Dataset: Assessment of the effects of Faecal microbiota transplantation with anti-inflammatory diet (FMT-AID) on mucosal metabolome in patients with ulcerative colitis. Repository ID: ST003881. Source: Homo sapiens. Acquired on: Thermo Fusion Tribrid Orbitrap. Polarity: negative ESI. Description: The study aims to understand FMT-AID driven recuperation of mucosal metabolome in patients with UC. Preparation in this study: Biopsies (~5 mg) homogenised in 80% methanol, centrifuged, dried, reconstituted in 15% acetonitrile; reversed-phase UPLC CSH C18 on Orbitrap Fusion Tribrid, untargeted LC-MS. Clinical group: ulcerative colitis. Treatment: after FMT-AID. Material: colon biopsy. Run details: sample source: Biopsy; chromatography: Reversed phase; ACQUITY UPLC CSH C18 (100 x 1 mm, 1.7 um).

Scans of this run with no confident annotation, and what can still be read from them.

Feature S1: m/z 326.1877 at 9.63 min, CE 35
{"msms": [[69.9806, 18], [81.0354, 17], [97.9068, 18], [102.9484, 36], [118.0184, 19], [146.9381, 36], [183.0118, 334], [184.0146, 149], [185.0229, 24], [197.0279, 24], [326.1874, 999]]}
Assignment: [M-H]- of C18H30O3S; a weak lead is 4-dodecan-6-ylbenzenesulfonic acid, CCCCCCC(CCCCC)c1ccc(S(=O)(=O)O)cc1 or something close to it. The selected precursor is its M+1 isotope peak. Confidence 0.51.

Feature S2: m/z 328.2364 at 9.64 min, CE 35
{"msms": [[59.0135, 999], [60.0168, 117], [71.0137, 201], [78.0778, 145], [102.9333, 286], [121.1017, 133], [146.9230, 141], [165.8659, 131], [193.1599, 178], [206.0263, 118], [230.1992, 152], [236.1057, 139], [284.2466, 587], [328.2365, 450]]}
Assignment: The ion is C22H31O2-. The selected precursor is its M+1 isotope peak.

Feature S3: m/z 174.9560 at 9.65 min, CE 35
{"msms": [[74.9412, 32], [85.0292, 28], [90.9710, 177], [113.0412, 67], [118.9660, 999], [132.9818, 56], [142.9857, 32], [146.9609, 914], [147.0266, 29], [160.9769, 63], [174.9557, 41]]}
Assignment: Likely calcium adduct ion: CaC3H3O6-. Confidence 0.89.
